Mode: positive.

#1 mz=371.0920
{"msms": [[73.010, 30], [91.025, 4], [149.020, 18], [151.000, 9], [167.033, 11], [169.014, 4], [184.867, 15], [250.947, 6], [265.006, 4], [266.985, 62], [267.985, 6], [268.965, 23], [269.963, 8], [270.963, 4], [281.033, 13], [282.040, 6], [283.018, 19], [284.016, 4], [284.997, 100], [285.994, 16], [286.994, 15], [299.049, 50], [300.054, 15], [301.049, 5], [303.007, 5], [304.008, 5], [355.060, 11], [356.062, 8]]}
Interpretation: Reads as iron adduct ion (FeC14H23N2O6+). A better scan would help confirm this. RT 7.8 min.

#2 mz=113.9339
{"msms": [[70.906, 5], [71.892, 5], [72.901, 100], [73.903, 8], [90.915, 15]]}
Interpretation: Likely inorganic or metal-containing ion. RT 12.5 min.

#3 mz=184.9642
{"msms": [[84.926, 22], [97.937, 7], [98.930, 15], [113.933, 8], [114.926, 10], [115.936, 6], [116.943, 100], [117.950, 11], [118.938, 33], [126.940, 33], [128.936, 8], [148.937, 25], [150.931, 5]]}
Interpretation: Likely inorganic or metal-containing ion. RT 12.3 min.

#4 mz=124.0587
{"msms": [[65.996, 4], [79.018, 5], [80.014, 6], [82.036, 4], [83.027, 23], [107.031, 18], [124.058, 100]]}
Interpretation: Losses from the precursor: NH3 to 107.031. Formula: undetermined. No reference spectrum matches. RT 12.2 min.

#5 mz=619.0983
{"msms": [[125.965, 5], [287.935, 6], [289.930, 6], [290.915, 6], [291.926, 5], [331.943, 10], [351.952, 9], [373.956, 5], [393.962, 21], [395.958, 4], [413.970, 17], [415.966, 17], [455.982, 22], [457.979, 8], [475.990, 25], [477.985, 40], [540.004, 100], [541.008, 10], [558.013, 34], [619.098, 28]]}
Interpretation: Likely inorganic or metal-containing ion. RT 7.7 min.

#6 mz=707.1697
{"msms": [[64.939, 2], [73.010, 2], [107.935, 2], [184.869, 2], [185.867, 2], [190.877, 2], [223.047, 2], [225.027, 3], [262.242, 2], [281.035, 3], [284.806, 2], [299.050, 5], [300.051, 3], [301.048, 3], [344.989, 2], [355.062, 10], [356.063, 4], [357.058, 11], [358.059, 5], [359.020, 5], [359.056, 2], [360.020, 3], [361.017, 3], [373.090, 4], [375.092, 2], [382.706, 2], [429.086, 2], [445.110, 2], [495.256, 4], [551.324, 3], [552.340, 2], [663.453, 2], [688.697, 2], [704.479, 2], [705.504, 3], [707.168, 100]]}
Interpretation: Formula: undetermined. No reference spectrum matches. RT 9.1 min.

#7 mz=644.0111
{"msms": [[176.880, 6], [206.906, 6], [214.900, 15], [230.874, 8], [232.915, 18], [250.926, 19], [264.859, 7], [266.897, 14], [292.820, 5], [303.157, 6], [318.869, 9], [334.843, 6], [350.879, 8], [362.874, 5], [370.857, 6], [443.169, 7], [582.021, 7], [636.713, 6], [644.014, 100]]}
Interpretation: Likely inorganic or metal-containing ion. A better scan would help confirm this. RT 12.4 min.

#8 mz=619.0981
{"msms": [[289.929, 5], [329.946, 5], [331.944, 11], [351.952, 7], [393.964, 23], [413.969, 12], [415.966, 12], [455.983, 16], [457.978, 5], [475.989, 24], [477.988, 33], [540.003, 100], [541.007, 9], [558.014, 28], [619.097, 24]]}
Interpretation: Likely inorganic or metal-containing ion. RT 7.7 min.

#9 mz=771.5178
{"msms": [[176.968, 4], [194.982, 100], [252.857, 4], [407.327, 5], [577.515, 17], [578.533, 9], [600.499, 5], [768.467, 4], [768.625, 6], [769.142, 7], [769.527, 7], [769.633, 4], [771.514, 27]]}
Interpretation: Best ion formula, uncertain: C40H77NaO10P+. RT 7.6 min.

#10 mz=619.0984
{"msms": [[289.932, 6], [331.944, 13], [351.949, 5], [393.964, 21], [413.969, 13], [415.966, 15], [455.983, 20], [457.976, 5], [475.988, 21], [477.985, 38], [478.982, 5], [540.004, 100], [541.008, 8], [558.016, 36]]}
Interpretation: Likely inorganic or metal-containing ion. RT 7.6 min.

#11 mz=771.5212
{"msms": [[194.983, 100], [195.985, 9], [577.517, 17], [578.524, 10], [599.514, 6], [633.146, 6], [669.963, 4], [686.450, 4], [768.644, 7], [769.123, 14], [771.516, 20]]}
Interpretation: Best ion formula, uncertain: C40H77NaO10P+. RT 7.7 min.

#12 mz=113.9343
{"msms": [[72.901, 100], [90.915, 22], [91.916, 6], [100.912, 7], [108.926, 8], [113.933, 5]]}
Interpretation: Likely inorganic or metal-containing ion. RT 12.5 min.

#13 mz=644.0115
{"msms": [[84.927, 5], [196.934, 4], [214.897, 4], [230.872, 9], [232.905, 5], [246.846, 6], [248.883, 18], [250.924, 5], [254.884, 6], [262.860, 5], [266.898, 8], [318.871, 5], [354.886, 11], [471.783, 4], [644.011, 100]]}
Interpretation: Likely inorganic or metal-containing ion. A better scan would help confirm this. RT 12.4 min.

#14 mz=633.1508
{"msms": [[73.011, 4], [90.942, 3], [158.940, 3], [184.867, 12], [185.862, 3], [281.036, 3], [285.997, 5], [299.051, 8], [301.048, 4], [345.036, 3], [346.777, 3], [357.055, 7, "C16H14NaO8+"], [358.062, 3], [360.025, 3], [630.472, 3], [633.148, 100, "C27H30NaO16+ precursor"]]}
Interpretation: Best ion formula, uncertain: C27H30NaO16+. A better scan would help confirm this. RT 8.5 min.

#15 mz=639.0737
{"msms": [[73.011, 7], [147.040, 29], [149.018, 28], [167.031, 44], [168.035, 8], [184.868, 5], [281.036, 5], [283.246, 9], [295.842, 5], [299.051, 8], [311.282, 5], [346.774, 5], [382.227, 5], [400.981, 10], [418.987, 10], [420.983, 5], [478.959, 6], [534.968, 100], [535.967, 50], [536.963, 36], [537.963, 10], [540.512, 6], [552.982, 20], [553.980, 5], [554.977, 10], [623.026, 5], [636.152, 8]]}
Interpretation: Likely inorganic or metal-containing ion. RT 7.7 min.

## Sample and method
Source: Rivulariaceae (cyanobacteria)
Acquired on: maXis
Method: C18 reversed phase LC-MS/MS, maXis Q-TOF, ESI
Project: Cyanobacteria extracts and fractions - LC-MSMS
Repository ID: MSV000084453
